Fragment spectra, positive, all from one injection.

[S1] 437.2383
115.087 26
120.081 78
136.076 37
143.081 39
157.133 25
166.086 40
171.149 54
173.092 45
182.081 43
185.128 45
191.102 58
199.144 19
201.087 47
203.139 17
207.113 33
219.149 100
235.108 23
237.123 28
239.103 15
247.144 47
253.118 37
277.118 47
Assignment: By mass alone: 173.092 C7H13N2O3+, 143.081 C6H11N2O2+, 120.081 C8H10N+, 115.087 C5H11N2O+. Possible markers: 120.081 (phenylalanine immonium). tR 1.8 min.

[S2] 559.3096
120.081 9 C8H10N+
129.102 15 C6H13N2O+
136.076 49 C8H10NO+
147.076 8 C5H11N2O3+
148.060 13 C5H10NO4+
171.149 17 C9H19N2O+
186.124 11 C8H16N3O2+
198.087 22 C8H12N3O3+
199.144 29 C10H19N2O2+
213.160 8 C11H21N2O2+
214.118 100 C9H16N3O3+
215.139 10 C10H19N2O3+
245.113 13 C10H17N2O5+
247.129 24 C10H19N2O5+
268.165 13 C13H22N3O3+
283.144 12 C17H19N2O2+
285.192 50 C13H25N4O3+
313.187 87
345.144 8
367.234 13
384.260 16
412.256 12
Assignment: Ion formula probably C24H43N6O9+. tR 1.8 min.
Possible structures for C24H42N6O9 [M+H]+ (probability): CC(C)CC(NC(=O)C(CC(=O)O)NC(=O)C(CC(N)=O)NC(=O)C(NC(=O)C(N)C(C)C)C(C)C)C(=O)O (38%) | other (62%)

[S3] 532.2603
102.055 12 C4H8NO2+
120.081 17 C8H10N+
129.102 89 C6H13N2O+
134.045 33 C4H8NO4+
136.076 12 C8H10NO+
148.060 15 C5H10NO4+
157.097 100 C7H13N2O2+
182.081 17 C9H12NO3+
187.108 11 C8H15N2O3+
197.128 15 C10H17N2O2+
201.123 48 C9H17N2O3+
213.123 11 C10H17N2O3+
215.139 16 C10H19N2O3+
217.118 12 C9H17N2O4+
229.118 31 C10H17N2O4+
229.155 41 C11H21N2O3+
243.134 16 C11H19N2O4+
247.129 18 C10H19N2O5+
263.103 14 C13H15N2O4+
269.113 15 C12H17N2O5+
272.124 47 C11H18N3O5+
286.140 52 C12H20N3O5+
Assignment: Ion formula probably C22H38N5O10+. tR 1.9 min.
Possible structures for C22H37N5O10 [M+H]+ (probability): O=C(O)CN(CCN(CC(=O)O)CC(=O)N1CCOCC1)CCN(CC(=O)O)CC(=O)N1CCOCC1 (20%) | other (80%)

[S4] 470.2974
110.071 4
129.102 4
141.102 14 C7H13N2O+
161.092 4
169.097 51 C8H13N2O2+
170.101 2
185.165 9 C10H21N2O+
187.108 12 C8H15N2O3+
209.140 5 C10H17N4O+
213.160 6 C11H21N2O2+
229.155 4 C11H21N2O3+
237.134 6
244.129 2
258.145 100 C11H20N3O4+
259.148 6
285.164 2
Assignment: Ion formula probably C22H40N5O6+. tR 1.7 min.

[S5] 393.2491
120.081 56 C8H10N+
121.084 2
129.102 71 C6H13N2O+
130.106 3
133.061 3
147.076 7 C5H11N2O3+
157.097 3
183.149 4 C10H19N2O+
219.149 100 C13H19N2O+ (C7H14N2O3 lost)
220.153 8
226.155 3
228.171 11 C11H22N3O2+ (C9H11NO2 lost)
233.165 13 C14H21N2O+ (C6H12N2O3 lost)
246.145 4 C10H20N3O4+ (C10H13N lost)
247.144 21 C14H19N2O2+ (C6H14N2O2 lost)
256.129 3
261.160 2
280.129 3
294.181 9 C15H24N3O3+ (C5H9NO lost)
304.165 3
393.250 4 precursor
Assignment: Tentatively Lys-Val-Phe, CC(C)C(NC(=O)C(N)CCCCN)C(=O)NC(Cc1ccccc1)C(=O)O or a related isomer (C20H32N4O4, [M+H]+). Class: Polypeptides. tR 1.6 min.
Possible structures for C20H32N4O4 [M+H]+ (probability): Lys-Val-Phe, CC(C)C(NC(=O)C(N)CCCCN)C(=O)NC(Cc1ccccc1)C(=O)O (22%) | other (78%)

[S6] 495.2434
101.071 8 C4H9N2O+
102.055 9 C4H8NO2+
120.081 50 C8H10N+
129.102 24 C6H13N2O+
130.050 7 C5H8NO3+
136.076 30 C8H10NO+
148.060 27 C5H10NO4+
201.087 7 C8H13N2O4+
201.123 9 C9H17N2O3+
205.097 11 C11H13N2O2+
219.149 55 C13H19N2O+
231.098 22 C9H15N2O5+
231.112 10 C13H15N2O2+
235.108 9 C12H15N2O3+
247.144 32 C14H19N2O2+
249.108 100 C9H17N2O6+
259.108 7 C14H15N2O3+
276.134 8 C14H18N3O3+
306.145 7 C15H20N3O4+ (C8H15NO4 lost)
311.123 15 C14H19N2O6+ (C9H16N2O2 lost)
330.165 13 C14H24N3O6+ (C9H11NO2 lost)
348.193 8 C18H26N3O4+ (C5H9NO4 lost)
Assignment: Ion formula probably C23H35N4O8+. tR 1.7 min.
Possible structures for C23H34N4O8 [M+H]+ (probability): CC(C)C(NC(=O)C(N)Cc1ccccc1)C(=O)NC(C(=O)NC(CCC(=O)O)C(=O)O)C(C)O (in silico) (8%) | CC(C)C(NC(=O)C(N)Cc1ccccc1)C(=O)NC(CCC(=O)O)C(=O)NC(C(=O)O)C(C)O (in silico) (3%) | other (89%)

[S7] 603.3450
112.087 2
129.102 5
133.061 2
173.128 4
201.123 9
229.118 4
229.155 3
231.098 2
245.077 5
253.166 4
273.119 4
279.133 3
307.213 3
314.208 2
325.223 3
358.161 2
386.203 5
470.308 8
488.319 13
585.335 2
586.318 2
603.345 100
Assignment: Candidate ion formulas, none certain: C24H51N4O13+ (score 0.09, explains 96%). Precursor loses NH3 to 586.318, H2O to 585.335. tR 1.7 min.

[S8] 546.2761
129.102 36 C6H13N2O+
134.045 58 C4H8NO4+
143.118 12 C7H15N2O+
148.060 28 C5H10NO4+
171.113 18 C8H15N2O2+
171.149 15 C9H19N2O+
185.165 15 C10H21N2O+
187.071 32 C7H11N2O4+
199.144 20 C10H19N2O2+
199.180 100 C11H23N2O+
201.123 34 C9H17N2O3+
213.160 21 C11H21N2O2+
227.175 61 C12H23N2O2+
228.134 17 C10H18N3O3+
229.118 24 C10H17N2O4+
243.134 19 C11H19N2O4+
261.144 18 C11H21N2O5+
284.088 13 C11H14N3O6+
286.139 31 C12H20N3O5+
300.155 19 C13H22N3O5+
302.098 36 C11H16N3O7+
318.145 14 C18H22O5+•
Assignment: Likely formula C23H39N5O10 ([M+H]+, ion C23H40N5O10+). A better scan would help confirm this. tR 1.7 min.

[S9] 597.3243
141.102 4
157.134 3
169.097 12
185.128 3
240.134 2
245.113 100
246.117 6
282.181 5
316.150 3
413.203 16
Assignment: Not annotated. tR 2.0 min.

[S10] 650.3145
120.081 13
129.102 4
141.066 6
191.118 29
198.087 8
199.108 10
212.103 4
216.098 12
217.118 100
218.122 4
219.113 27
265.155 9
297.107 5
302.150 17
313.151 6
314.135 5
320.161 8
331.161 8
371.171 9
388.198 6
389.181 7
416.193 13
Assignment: Candidate ion formulas, none certain: C28H48N3O14+ (score 0.14, explains 97%). By mass alone: 141.066 C6H9N2O2+, 120.081 C8H10N+. tR 1.9 min.

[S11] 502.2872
129.102 42 C6H13N2O+
130.050 19 C5H8NO3+
136.076 79 C8H10NO+
147.076 69 C5H11N2O3+
168.102 10 C9H14NO2+
171.113 11 C8H15N2O2+
182.081 8 C9H12NO3+
185.128 19 C9H17N2O2+
197.128 10 C10H17N2O2+
199.144 16 C10H19N2O2+
215.139 37 C10H19N2O3+
225.123 11 C11H17N2O3+
229.154 15 C11H21N2O3+
240.134 23 C11H18N3O3+
243.134 45 C11H19N2O4+
258.145 8 C11H20N3O4+
260.160 54 C11H22N3O4+
267.134 31 C13H19N2O4+
285.144 100 C13H21N2O5+
345.144 16
371.228 13 C17H31N4O5+ (C5H9NO3 lost)
384.213 35 C18H30N3O6+ (C4H10N2O2 lost)
Assignment: Ion formula probably C22H40N5O8+. tR 1.8 min.

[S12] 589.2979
101.071 5 C4H9N2O+
129.102 2
134.045 2
147.076 7 C5H11N2O3+
187.108 7 C8H15N2O3+
195.113 4
215.103 5 C9H15N2O4+
229.155 2
244.129 31 C10H18N3O4+
245.113 5
324.155 3
341.182 100 C15H25N4O5+
342.185 10
343.161 5 C14H23N4O6+
357.177 2
Assignment: Ion formula probably C28H41N6O8+. tR 1.9 min.

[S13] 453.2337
110.071 22 C5H8N3+
131.081 21 C5H11N2O2+
136.076 61 C8H10NO+
159.076 55 C6H11N2O3+
166.086 45 C9H12NO2+
173.128 31 C8H17N2O2+
182.081 100 C9H12NO3+
183.113 65 C9H15N2O2+
187.071 17 C7H11N2O4+
189.087 14 C7H13N2O4+
201.123 26 C9H17N2O3+
217.082 30 C8H13N2O5+
235.108 15 C12H15N2O3+
237.123 15 C12H17N2O3+
249.160 42 C14H21N2O2+
251.150 46
253.098 20
253.118 71 C12H17N2O4+
254.150 38 C12H20N3O3+ (C7H14NNaO4 lost)
267.134 23 C13H19N2O4+ (C6H15N2NaO3 lost)
277.118 17
453.232 18 precursor
Assignment: Likely formula C19H34N4O7 ([M+Na]+, ion C19H34N4NaO7+). This ion alone may not settle the call. tR 1.7 min.

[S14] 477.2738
120.081 6 C8H10N+
129.102 6 C6H13N2O+
159.113 6 C7H15N2O2+
166.053 57 C5H12NO3S+
171.149 18 C9H19N2O+
185.165 9 C10H21N2O+
187.108 6 C8H15N2O3+
199.144 35 C10H19N2O2+
201.123 5 C9H17N2O3+
213.160 6 C11H21N2O2+
215.139 18 C10H19N2O3+
219.149 11 C13H19N2O+
229.155 7 C11H21N2O3+
231.097 100 C9H15N2O5+
232.101 6
237.121 12
244.129 12 C10H18N3O4+
272.160 6 C12H22N3O4+
273.134 5 C13H21O6+
279.137 91 C11H23N2O4S+ (C10H18N2O2 lost)
280.140 5
378.127 11
Assignment: Ion formula probably C21H41N4O6S+. tR 1.8 min.
Possible structures for C21H40N4O6S [M+H]+ (probability): CC(C)CC(N)C(=O)NC(C(=O)NC(C(=O)NC(CCS(C)=O)C(=O)O)C(C)C)C(C)C (in silico) (11%) | other (89%)

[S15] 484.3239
112.087 2 C5H10N3+
129.102 2 C6H13N2O+
157.108 6 C6H13N4O+
166.086 4 C9H12NO2+
197.128 2 C10H17N2O2+
199.071 3 C8H11N2O4+
211.155 8 C10H19N4O+
217.118 3 C9H17N2O4+
228.182 4 C10H22N5O+
229.155 8 C11H21N2O3+
239.150 5 C11H19N4O2+
249.123 3 C13H17N2O3+
250.127 2
256.177 7 C11H22N5O2+
267.134 4 C13H19N2O4+
268.138 2
300.119 2 C10H16N6O5+•
314.171 4 C14H24N3O5+ (C8H18N4 lost)
371.192 2 C14H25N7O5+•
371.240 12 C16H31N6O4+ (C6H11NO lost)
467.297 5 C22H39N6O5+ (NH3 lost)
484.324 100 precursor
Assignment: Ion formula probably C22H42N7O5+. tR 1.8 min.

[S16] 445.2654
120.081 12 C8H10N+
129.102 82 C6H13N2O+
130.050 11 C5H8NO3+
136.076 16 C8H10NO+
147.076 12 C5H11N2O3+
148.060 19 C5H10NO4+
185.165 42 C10H21N2O+
199.180 74 C11H23N2O+
200.139 31 C9H18N3O2+
201.123 8 C9H17N2O3+
213.160 34 C11H21N2O2+
217.118 10 C9H17N2O4+
219.097 47 C8H15N2O5+
227.175 33 C12H23N2O2+
229.155 100 C11H21N2O3+
230.158 12
233.113 23 C9H17N2O5+
237.123 12 C12H17N2O3+
260.197 11 C12H26N3O3+ (C8H11NO4 lost)
283.144 8 C17H19N2O2+ (C3H18N2O5 lost)
313.223 12 C15H29N4O3+ (C5H8O4 lost)
331.209 23
Assignment: Ion formula probably C20H37N4O7+. tR 1.7 min.

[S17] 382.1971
110.071 9 C5H8N3+
128.107 2
136.076 4 C8H10NO+
165.055 5 C9H9O3+
173.128 100 C8H17N2O2+
174.132 5
182.081 11 C9H12NO3+
201.123 14 C9H17N2O3+ (C9H11NO3 lost)
223.155 14 C10H23O5+ (C8H5N3O lost)
251.150 14 C11H23O6+ (C7H5N3 lost)
Assignment: Likely formula C18H27N3O6 ([M+H]+, ion C18H28N3O6+). Class: Polypeptides. tR 1.8 min.
Possible structures for C18H27N3O6 [M+H]+ (probability): Ser-Ile-Tyr, CCC(C)C(NC(=O)C(N)CO)C(=O)NC(Cc1ccc(O)cc1)C(=O)O (6%) | Ser-Leu-Tyr, CC(C)CC(NC(=O)C(N)CO)C(=O)NC(Cc1ccc(O)cc1)C(=O)O (6%) | other (88%)

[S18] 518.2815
129.102 17 C6H13N2O+
130.065 11 C9H8N+
143.118 11 C7H15N2O+
148.060 15 C5H10NO4+
171.113 9 C8H15N2O2+
173.128 17 C8H17N2O2+
187.108 13 C8H15N2O3+
187.144 32 C9H19N2O2+
200.092 10 C9H14NO4+
201.123 33 C9H17N2O3+
215.103 19 C9H15N2O4+
215.139 33 C10H19N2O3+
229.118 9 C10H17N2O4+
231.097 100 C9H15N2O5+
240.134 32 C11H18N3O3+
245.113 85 C10H17N2O5+
258.145 25 C11H20N3O4+
261.144 15 C11H21N2O5+
312.155 14 C14H22N3O5+
316.150 9 C13H22N3O6+
325.223 10
353.218 11
Assignment: Ion formula probably C22H40N5O9+. tR 1.9 min.

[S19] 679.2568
120.081 2
127.087 3
134.045 3
155.081 18 C7H11N2O2+
215.139 6 C10H19N2O3+
227.103 3
231.113 3
245.113 2
249.072 7
249.123 6 C13H17N2O3+
265.155 9 C14H21N2O3+
266.159 3
270.108 32 C11H16N3O5+
271.112 2
277.119 2
288.119 2
306.093 5
385.135 8
403.146 100
404.149 8
431.176 3
Assignment: Ion formula probably C27H40N6NaO13+. This ion alone may not settle the call. tR 1.9 min.

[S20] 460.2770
147.076 30 C5H11N2O3+
148.060 30 C5H10NO4+
169.133 32 C9H17N2O+
171.113 33 C8H15N2O2+
171.149 40 C9H19N2O+
187.144 58 C9H19N2O2+
189.123 48 C8H17N2O3+
197.128 48 C10H17N2O2+
199.144 59 C10H19N2O2+
201.123 26 C9H17N2O3+
215.139 54 C10H19N2O3+
226.155 20 C11H20N3O2+
229.155 22 C11H21N2O3+
254.150 92 C12H20N3O3+
260.160 27 C11H22N3O4+
261.144 80 C11H21N2O5+ (C9H17N3O2 lost)
262.148 19
272.160 100 C12H22N3O4+ (C8H16N2O3 lost)
329.182 19 C14H25N4O5+ (C6H13NO2 lost)
339.239 72
357.249 16 C17H33N4O4+ (C3H5NO3 lost)
367.234 25 C18H31N4O4+ (C2H7NO3 lost)
Assignment: Ion formula probably C20H38N5O7+. tR 1.9 min.

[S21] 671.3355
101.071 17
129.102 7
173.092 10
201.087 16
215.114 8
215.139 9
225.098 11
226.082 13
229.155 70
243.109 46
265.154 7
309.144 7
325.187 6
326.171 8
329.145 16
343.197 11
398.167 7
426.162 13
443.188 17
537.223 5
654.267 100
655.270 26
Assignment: By mass alone: 173.092 C7H13N2O3+, 101.071 C4H9N2O+. tR 2.0 min.

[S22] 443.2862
199.108 4
199.180 12 C11H23N2O+
215.139 13 C10H19N2O3+
217.118 100 C9H17N2O4+
218.122 5
227.175 3
247.111 6
328.194 8
328.696 3
Assignment: Likely formula C21H38N4O6 ([M+H]+, ion C21H39N4O6+). tR 1.9 min.

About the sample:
Species: Streptomyces sp.
Mass spectrometer: Q Exactive
Preparation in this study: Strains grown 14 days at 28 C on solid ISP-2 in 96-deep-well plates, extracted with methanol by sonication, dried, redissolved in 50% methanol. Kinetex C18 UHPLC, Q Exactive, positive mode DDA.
Time: 14 days
Extract: methanol
Material: culture extract
Method: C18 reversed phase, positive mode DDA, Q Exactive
Medium: ISP-2 agar
Data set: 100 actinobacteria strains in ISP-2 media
